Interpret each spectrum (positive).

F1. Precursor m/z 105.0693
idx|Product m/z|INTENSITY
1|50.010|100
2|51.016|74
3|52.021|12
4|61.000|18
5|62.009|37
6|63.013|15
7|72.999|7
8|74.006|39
The ion is C8H9+. Some main peaks are unassigned, so the spectrum may be mixed. Elutes at 2.1 min.

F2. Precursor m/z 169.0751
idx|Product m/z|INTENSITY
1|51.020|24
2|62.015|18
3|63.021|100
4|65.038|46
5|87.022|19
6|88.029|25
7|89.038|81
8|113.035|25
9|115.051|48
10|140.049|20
Tentatively Norharman, c1ccc2c(c1)[nH]c1cnccc12 (C11H8N2, [M+H]+). Elutes at 1.7 min.
Ranked candidates for C11H8N2 [M+H]+: Norharman, c1ccc2c(c1)[nH]c1cnccc12: 53% | C1=Cc2c[nH]c3cccc(c23)C=N1: 4% | none of these: 43%
Peak assignments: 63.021 C5H3+ | 65.038 C5H5+ | 89.038 C7H5+ loss of C4H4N2 | 140.049 C10H6N+ loss of CH3N

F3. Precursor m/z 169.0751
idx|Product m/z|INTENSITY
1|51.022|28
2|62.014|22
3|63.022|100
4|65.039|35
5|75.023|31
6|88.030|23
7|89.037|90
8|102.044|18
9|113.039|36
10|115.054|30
Tentatively Norharman, c1ccc2c(c1)[nH]c1cnccc12 (C11H8N2, [M+H]+). Elutes at 1.7 min.
Ranked candidates for C11H8N2 [M+H]+: Norharman, c1ccc2c(c1)[nH]c1cnccc12: 52% | C1=Cc2c[nH]c3cccc(c23)C=N1: 4% | none of these: 44%
Peak assignments: 51.022 C4H3+ | 63.022 C5H3+ | 65.039 C5H5+ | 89.037 C7H5+ loss of C4H4N2 | 113.039 C9H5+ loss of C2H4N2 | 115.054 C9H7+ loss of C2H2N2

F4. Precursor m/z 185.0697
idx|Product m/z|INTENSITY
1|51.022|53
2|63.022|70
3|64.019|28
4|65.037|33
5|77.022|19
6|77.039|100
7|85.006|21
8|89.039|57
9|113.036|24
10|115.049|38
Ion C11H9N2O+, likely [M+H]+ of C11H8N2O; structure open. Elutes at 1.7 min.
Peak assignments: 51.022 C4H3+ | 63.022 C5H3+ | 64.019 C4H2N+ | 65.037 C5H5+ | 77.039 C6H5+ | 89.039 C7H5+ loss of C4H4N2O

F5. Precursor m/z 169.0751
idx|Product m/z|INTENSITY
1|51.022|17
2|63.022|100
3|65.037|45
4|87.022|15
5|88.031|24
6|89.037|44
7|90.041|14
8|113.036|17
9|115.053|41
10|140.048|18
Tentatively Norharman, c1ccc2c(c1)[nH]c1cnccc12 (C11H8N2, [M+H]+). Elutes at 1.6 min.
Ranked candidates for C11H8N2 [M+H]+: Norharman, c1ccc2c(c1)[nH]c1cnccc12: 52% | C1=Cc2c[nH]c3cccc(c23)C=N1: 4% | none of these: 44%
Peak assignments: 51.022 C4H3+ | 63.022 C5H3+ | 65.037 C5H5+ | 89.037 C7H5+ loss of C4H4N2 | 115.053 C9H7+ loss of C2H2N2 | 140.048 C10H6N+ loss of CH3N

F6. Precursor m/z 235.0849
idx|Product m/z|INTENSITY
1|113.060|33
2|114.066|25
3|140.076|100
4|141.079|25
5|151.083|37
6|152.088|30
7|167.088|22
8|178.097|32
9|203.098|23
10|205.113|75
The ion is C15H11N2O+. A better scan would help confirm this. Some main peaks are unassigned, so the spectrum may be mixed. Elutes at 1.7 min.

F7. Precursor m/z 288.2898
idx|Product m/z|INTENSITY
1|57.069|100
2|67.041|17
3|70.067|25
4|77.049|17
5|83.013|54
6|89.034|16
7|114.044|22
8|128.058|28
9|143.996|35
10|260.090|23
The ion is C17H38NO2+. A better scan would help confirm this. Some main peaks are unassigned, so the spectrum may be mixed. Elutes at 2.2 min.

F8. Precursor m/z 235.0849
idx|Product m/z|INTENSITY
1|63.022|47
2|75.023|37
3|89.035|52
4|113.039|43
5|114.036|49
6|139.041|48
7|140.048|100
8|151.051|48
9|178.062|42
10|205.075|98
Ion C15H11N2O+, likely [M+H]+ of C15H10N2O; structure open. A better scan would help confirm this. Elutes at 1.7 min.
Ranked candidates for C15H10N2O [M+H]+: Cc1cc(=O)c2nccc3c4ccccc4n1c23: 14% | none of these: 86%
Peak assignments: 63.022 C5H3+ | 113.039 C9H5+ | 140.048 C10H6N+ loss of C5H5NO | 205.075 C14H9N2+ loss of CH2O

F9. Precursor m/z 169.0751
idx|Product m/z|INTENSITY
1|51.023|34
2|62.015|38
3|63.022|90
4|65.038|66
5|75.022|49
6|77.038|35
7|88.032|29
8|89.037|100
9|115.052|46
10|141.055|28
Tentatively Norharman, c1ccc2c(c1)[nH]c1cnccc12 (C11H8N2, [M+H]+). Elutes at 1.7 min.
Ranked candidates for C11H8N2 [M+H]+: Norharman, c1ccc2c(c1)[nH]c1cnccc12: 52% | C1=Cc2c[nH]c3cccc(c23)C=N1: 4% | none of these: 44%
Peak assignments: 51.023 C4H3+ | 63.022 C5H3+ | 65.038 C5H5+ | 77.038 C6H5+ loss of C5H4N2 | 89.037 C7H5+ loss of C4H4N2

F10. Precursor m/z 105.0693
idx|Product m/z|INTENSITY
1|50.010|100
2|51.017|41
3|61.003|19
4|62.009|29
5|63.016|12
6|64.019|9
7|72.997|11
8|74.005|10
The ion is C8H9+. Some main peaks are unassigned, so the spectrum may be mixed. Elutes at 1.9 min.

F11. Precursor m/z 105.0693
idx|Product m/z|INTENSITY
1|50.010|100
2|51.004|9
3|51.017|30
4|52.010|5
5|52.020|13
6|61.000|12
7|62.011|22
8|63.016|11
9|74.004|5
The ion is C8H9+. Some main peaks are unassigned, so the spectrum may be mixed. Elutes at 1.9 min.

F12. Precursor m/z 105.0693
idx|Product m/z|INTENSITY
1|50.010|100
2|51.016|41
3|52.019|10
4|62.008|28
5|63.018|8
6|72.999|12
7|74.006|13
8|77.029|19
The ion is C8H9+. Some main peaks are unassigned, so the spectrum may be mixed. Elutes at 2.2 min.

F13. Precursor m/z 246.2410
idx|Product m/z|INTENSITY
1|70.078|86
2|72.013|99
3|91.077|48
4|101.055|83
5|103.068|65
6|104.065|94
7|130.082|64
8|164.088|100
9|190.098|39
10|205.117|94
Ion formula probably C14H32NO2+. A better scan would help confirm this. Some main peaks are unassigned, so the spectrum may be mixed. Elutes at 1.7 min.

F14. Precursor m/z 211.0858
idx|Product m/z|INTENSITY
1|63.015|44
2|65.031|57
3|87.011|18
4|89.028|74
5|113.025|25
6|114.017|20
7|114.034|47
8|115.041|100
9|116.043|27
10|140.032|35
Ion formula probably C13H11N2O+. A better scan would help confirm this. Some main peaks are unassigned, so the spectrum may be mixed. Elutes at 2.0 min.

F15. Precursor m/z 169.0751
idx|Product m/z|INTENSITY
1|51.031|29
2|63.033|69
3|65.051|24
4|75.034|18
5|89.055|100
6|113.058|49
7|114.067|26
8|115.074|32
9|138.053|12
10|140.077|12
The ion is C11H9N2+. A better scan would help confirm this. Some main peaks are unassigned, so the spectrum may be mixed. Elutes at 1.7 min.

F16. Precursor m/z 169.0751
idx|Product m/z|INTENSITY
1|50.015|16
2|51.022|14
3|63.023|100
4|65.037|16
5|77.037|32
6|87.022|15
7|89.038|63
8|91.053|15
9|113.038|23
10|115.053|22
Tentatively Norharman, c1ccc2c(c1)[nH]c1cnccc12 (C11H8N2, [M+H]+). Elutes at 1.8 min.
Ranked candidates for C11H8N2 [M+H]+: Norharman, c1ccc2c(c1)[nH]c1cnccc12: 51% | C1=Cc2c[nH]c3cccc(c23)C=N1: 4% | none of these: 45%
Peak assignments: 51.022 C4H3+ | 63.023 C5H3+ | 65.037 C5H5+ | 77.037 C6H5+ loss of C5H4N2 | 89.038 C7H5+ loss of C4H4N2 | 91.053 C7H7+ loss of C4H2N2 | 113.038 C9H5+ loss of C2H4N2 | 115.053 C9H7+ loss of C2H2N2

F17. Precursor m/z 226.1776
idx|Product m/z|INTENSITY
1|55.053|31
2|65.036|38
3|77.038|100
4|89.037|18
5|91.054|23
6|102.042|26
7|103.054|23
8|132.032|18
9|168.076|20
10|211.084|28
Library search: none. No confident formula. Low-mass fragments fit 55.053 C4H7+. Elutes at 1.8 min.

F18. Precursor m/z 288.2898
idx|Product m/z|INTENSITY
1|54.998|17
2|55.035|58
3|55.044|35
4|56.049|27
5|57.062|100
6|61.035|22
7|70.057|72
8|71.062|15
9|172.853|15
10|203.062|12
The ion is C17H38NO2+. A better scan would help confirm this. Some main peaks are unassigned, so the spectrum may be mixed. Elutes at 2.1 min.

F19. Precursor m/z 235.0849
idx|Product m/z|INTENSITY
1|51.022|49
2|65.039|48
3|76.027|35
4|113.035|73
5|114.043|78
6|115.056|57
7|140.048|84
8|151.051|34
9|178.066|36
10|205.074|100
The ion is C15H11N2O+. A better scan would help confirm this. Some main peaks are unassigned, so the spectrum may be mixed. Elutes at 1.8 min.

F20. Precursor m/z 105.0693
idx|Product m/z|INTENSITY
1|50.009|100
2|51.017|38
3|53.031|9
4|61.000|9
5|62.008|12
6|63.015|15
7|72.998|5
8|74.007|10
The ion is C8H9+. Some main peaks are unassigned, so the spectrum may be mixed. Elutes at 2.1 min.

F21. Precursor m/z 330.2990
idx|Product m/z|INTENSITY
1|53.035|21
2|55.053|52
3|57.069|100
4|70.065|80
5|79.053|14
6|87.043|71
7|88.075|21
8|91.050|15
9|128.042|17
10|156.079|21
Ion C19H40NO3+, likely [M+H]+ of C19H39NO3; structure open. Elutes at 2.2 min.
Peak assignments: 55.053 C4H7+ | 57.069 C4H9+ | 70.065 C4H8N+ | 79.053 C6H7+ | 87.043 C4H7O2+ | 88.075 C4H10NO+

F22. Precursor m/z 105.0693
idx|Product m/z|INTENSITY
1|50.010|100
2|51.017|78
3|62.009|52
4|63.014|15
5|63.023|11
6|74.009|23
The ion is C8H9+. Some main peaks are unassigned, so the spectrum may be mixed. Elutes at 2.0 min.

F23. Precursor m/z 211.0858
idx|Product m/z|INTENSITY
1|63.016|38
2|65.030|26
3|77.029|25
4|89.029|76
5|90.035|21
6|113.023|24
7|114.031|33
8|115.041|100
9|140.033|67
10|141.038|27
Ion formula probably C13H11N2O+. A better scan would help confirm this. Some main peaks are unassigned, so the spectrum may be mixed. Elutes at 2.0 min.

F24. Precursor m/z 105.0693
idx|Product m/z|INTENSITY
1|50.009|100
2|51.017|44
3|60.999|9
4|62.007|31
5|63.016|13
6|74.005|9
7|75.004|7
The ion is C8H9+. Some main peaks are unassigned, so the spectrum may be mixed. Elutes at 2.0 min.

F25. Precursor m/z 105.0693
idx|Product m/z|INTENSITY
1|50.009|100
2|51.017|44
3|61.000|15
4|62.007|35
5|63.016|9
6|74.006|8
The ion is C8H9+. Some main peaks are unassigned, so the spectrum may be mixed. Elutes at 2.0 min.

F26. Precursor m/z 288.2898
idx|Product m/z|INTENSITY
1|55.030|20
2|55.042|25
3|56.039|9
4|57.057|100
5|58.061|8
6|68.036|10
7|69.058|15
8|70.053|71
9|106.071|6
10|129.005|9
The ion is C17H38NO2+. A better scan would help confirm this. Elutes at 2.1 min.

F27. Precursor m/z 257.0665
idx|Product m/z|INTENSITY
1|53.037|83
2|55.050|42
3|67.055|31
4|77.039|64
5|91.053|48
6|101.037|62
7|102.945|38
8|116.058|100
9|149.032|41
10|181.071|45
The ion is C15H10N2NaO+. This ion alone may not settle the call. Elutes at 1.7 min.

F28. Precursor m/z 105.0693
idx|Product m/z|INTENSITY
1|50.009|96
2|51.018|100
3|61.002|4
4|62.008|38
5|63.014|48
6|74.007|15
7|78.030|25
The ion is C8H9+. Some main peaks are unassigned, so the spectrum may be mixed. Elutes at 1.9 min.

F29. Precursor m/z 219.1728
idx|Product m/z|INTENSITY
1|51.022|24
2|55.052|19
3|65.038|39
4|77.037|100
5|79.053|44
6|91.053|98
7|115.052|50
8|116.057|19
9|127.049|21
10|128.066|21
The ion is C15H23O+. A better scan would help confirm this. Elutes at 1.8 min.
Peak assignments: 51.022 C4H3+ | 65.038 C5H5+ | 77.037 C6H5+ | 79.053 C6H7+ | 91.053 C7H7+ | 115.052 C9H7+

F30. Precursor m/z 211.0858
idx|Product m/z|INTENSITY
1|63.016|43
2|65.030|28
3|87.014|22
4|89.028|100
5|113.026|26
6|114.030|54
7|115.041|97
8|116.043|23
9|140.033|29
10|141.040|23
Ion formula probably C13H11N2O+. A better scan would help confirm this. Some main peaks are unassigned, so the spectrum may be mixed. Elutes at 2.0 min.

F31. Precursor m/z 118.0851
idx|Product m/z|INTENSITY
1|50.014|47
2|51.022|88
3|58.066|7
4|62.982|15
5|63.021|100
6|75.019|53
The ion is C5H12NO2+. A better scan would help confirm this. Elutes at 1.8 min.

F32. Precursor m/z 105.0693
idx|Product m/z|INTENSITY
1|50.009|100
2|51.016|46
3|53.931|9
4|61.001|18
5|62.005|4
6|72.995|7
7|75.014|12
The ion is C8H9+. Some main peaks are unassigned, so the spectrum may be mixed. Elutes at 2.0 min.

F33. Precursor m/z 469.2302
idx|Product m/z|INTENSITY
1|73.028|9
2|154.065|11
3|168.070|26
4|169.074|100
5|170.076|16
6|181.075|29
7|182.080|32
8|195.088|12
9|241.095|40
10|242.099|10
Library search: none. No confident formula. Low-mass fragments fit 73.028 C3H5O2+. Elutes at 1.9 min.

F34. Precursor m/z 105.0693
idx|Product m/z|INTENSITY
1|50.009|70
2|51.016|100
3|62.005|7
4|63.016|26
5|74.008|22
The ion is C8H9+. Some main peaks are unassigned, so the spectrum may be mixed. Elutes at 2.0 min.

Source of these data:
Species: Antarctic bacteria
Acquired on: Agilent QTOF
Medium: M2
Treatment: lipopolysaccharide (LPS)
Title: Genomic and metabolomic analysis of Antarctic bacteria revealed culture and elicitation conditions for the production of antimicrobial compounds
